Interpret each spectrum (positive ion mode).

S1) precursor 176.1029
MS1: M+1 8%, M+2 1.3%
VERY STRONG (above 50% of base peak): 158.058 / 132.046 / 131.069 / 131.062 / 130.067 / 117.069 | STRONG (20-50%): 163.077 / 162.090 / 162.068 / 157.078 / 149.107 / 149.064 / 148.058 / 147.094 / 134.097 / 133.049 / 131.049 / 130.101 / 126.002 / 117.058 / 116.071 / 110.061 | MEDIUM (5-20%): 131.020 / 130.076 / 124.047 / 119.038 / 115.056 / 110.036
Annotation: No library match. Formula: undetermined. Fragments with one fitting formula: 116.071 C5H10NO2+. tR 0.8 min. Collision energy 15.

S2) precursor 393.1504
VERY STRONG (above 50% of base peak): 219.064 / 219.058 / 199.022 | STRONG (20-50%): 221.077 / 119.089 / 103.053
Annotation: [M+H]+ of C16H20N6O6; best candidate, uncertain: COC(=O)NC(C(=O)OC)C(O)Cc1c(C)nc2n(C)c3nc[nH]c3c(=O)n12. This scan alone may not settle the call. The spectrum may be mixed. tR 2.3 min. Collision energy 15.
Structure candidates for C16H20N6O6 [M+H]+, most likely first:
  61% COC(=O)NC(C(=O)OC)C(O)Cc1c(C)nc2n(C)c3nc[nH]c3c(=O)n12
  39% not listed
Fragment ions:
  m/z 103.053 C8H7+

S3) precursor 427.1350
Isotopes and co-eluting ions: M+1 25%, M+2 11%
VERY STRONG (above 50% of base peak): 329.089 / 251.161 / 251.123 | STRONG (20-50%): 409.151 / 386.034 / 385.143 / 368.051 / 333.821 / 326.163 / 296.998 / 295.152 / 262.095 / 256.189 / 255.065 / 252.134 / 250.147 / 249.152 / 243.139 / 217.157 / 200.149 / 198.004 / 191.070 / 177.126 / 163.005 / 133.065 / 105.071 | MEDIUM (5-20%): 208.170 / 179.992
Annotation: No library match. Formula: undetermined. Fragments with one fitting formula: 105.071 C8H9+. tR 2.9 min. Collision energy 15.

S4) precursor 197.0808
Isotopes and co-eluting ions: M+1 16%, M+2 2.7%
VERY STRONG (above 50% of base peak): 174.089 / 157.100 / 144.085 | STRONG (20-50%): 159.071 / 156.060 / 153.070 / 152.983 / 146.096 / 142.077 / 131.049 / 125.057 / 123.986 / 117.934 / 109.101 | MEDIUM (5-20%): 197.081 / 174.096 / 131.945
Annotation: Tentative composition C10H13O4+. Possibly formed in the source. Much of the strong signal is not assigned to this ion. tR 3.1 min. Collision energy 15.

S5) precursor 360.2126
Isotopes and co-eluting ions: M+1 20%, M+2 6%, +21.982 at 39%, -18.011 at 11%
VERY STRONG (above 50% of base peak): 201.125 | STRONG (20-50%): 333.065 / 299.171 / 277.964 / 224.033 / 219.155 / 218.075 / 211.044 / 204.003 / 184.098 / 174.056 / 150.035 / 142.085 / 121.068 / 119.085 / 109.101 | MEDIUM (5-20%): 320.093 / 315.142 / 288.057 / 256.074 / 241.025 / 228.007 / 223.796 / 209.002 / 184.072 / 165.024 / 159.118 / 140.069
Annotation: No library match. Formula: undetermined. Fragments with one fitting formula: 159.118 C12H15+, 119.085 C9H11+, 109.101 C8H13+. tR 3.2 min. Collision energy 15.

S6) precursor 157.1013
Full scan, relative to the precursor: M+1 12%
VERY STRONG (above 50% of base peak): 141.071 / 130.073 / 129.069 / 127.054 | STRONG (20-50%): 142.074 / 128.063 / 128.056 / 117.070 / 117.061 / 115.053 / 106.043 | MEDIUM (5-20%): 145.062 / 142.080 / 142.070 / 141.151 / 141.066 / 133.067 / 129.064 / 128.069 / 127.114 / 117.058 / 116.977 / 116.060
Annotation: Tentative composition C12H13+. Much of the strong signal is not assigned to this ion. tR 3.3 min. Collision energy 15.

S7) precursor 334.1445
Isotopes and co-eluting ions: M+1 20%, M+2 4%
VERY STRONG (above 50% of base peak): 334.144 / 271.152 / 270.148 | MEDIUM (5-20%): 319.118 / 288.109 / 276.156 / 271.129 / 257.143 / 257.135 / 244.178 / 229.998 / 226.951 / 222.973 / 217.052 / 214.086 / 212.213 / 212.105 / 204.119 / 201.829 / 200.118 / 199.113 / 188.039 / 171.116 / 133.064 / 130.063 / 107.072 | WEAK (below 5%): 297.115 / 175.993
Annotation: Tentative composition C21H20NO3+. This scan alone may not settle the call. tR 3.5 min. Collision energy 15.

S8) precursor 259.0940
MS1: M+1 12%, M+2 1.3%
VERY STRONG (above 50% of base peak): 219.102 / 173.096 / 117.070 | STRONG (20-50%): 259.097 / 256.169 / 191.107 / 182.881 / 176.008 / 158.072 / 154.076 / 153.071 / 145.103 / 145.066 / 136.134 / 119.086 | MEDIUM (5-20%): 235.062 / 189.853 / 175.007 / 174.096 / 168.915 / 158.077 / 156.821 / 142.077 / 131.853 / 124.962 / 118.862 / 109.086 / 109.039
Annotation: Tentative composition C13H16NaO4+. This ion alone may not settle the call. tR 4.7 min. Collision energy 15.
Fragment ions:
  m/z 259.097 C13H16NaO4+ precursor
  m/z 219.102 C13H15O3+ (HNaO lost)
  m/z 191.107 C12H15O2+ (CHNaO2 lost)
  m/z 173.096 C12H13O+ (CH3NaO3 lost)
  m/z 153.071 C12H9+
  m/z 145.066 C10H9O+
  m/z 119.086 C9H11+
  m/z 117.070 C9H9+

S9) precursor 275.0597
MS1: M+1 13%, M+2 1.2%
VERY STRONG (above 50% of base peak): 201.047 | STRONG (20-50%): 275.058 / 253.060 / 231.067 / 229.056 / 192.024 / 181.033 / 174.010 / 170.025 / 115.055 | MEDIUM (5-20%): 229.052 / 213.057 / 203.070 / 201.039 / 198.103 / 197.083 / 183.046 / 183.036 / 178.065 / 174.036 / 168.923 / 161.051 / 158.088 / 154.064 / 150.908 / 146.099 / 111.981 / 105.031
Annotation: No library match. Formula: undetermined. Losses from the precursor: CH2O2 to 229.056. Fragments with one fitting formula: 115.055 C9H7+. tR 4.7 min. Collision energy 15.

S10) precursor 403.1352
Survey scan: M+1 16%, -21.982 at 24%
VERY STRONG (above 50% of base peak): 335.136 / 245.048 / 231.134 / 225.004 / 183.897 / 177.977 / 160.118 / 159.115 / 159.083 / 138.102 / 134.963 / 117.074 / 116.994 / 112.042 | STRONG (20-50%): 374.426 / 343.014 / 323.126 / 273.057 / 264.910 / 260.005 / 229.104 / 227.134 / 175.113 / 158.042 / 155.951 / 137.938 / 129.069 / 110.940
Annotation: Tentative composition C19H24NaO8+. This ion alone may not settle the call. Much of the strong signal is not assigned to this ion. tR 5.2 min. Collision energy 15.

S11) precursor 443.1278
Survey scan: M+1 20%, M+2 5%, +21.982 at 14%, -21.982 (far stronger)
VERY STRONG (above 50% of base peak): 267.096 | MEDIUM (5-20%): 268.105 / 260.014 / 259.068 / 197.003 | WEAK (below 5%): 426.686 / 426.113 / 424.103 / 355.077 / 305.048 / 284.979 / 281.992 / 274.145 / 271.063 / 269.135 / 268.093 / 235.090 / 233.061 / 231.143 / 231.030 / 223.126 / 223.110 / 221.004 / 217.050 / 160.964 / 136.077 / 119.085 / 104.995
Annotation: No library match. Formula: undetermined. Losses from the precursor: C6H8O6 to 267.096. tR 5.2 min. Collision energy 15.

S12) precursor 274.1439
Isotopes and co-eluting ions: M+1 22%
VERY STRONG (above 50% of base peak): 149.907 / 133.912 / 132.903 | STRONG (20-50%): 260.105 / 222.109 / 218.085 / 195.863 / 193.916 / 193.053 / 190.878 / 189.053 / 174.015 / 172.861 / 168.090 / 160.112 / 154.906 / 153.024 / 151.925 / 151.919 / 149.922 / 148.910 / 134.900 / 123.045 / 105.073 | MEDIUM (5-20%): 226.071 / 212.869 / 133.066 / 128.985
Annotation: Tentative composition C16H20NO3+. Possibly formed in the source. Much of the strong signal is not assigned to this ion. tR 5.3 min. Collision energy 15.

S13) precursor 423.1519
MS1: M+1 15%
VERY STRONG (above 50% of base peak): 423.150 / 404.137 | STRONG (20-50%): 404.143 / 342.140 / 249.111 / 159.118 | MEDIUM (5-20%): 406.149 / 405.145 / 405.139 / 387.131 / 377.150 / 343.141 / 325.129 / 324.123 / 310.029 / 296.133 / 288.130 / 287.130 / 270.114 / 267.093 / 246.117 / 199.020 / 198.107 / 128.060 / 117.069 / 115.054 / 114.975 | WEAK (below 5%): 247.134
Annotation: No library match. Formula: undetermined. Losses from the precursor: 2 H2O to 387.131. Fragments with one fitting formula: 159.118 C12H15+. tR 5.7 min. Collision energy 15.

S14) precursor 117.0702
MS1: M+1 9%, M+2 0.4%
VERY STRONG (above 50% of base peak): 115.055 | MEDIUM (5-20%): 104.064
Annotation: Tentative composition C9H9+. tR 6.0 min. Collision energy 15.

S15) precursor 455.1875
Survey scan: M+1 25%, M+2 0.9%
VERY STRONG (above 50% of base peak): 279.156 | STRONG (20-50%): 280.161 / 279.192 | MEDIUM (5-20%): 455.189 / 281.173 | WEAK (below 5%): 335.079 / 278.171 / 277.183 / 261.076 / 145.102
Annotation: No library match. Formula: undetermined. Losses from the precursor: C6H8O6 to 279.156. tR 6.2 min. Collision energy 15.

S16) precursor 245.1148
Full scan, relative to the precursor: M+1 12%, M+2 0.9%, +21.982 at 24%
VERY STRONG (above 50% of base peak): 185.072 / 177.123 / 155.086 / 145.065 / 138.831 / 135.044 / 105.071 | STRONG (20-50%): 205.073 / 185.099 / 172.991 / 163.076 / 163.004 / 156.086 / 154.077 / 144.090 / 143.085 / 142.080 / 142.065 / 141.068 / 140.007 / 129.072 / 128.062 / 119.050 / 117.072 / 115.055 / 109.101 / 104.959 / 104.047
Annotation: Tentative composition C13H18NaO3+. This ion alone may not settle the call. tR 6.3 min. Collision energy 15.

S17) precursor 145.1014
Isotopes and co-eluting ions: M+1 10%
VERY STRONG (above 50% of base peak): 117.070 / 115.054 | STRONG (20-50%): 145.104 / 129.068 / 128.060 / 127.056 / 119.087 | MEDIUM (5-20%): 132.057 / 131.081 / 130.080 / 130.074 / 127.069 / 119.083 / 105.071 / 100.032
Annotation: Composition C11H13+; not identified further. Possibly formed in the source. tR 6.4 min. Collision energy 15.

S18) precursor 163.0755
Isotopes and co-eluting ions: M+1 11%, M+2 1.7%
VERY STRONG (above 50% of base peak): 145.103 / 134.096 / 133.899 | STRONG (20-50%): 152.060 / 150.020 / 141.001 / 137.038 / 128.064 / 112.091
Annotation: Composition C10H11O2+; not identified further. This scan alone may not settle the call. Much of the strong signal is not assigned to this ion. tR 6.7 min. Collision energy 15.

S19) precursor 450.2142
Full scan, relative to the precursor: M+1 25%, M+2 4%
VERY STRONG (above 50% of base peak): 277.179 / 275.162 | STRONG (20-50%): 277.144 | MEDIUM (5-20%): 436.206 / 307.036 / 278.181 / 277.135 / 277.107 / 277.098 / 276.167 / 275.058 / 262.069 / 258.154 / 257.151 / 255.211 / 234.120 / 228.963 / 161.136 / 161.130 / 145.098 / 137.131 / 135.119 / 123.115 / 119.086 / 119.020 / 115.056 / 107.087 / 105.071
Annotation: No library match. Formula: undetermined. Fragments with one fitting formula: 119.086 C9H11+, 107.087 C8H11+, 105.071 C8H9+. tR 6.8 min. Collision energy 15.

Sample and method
Acquired on: Waters SYNAPT G2-S
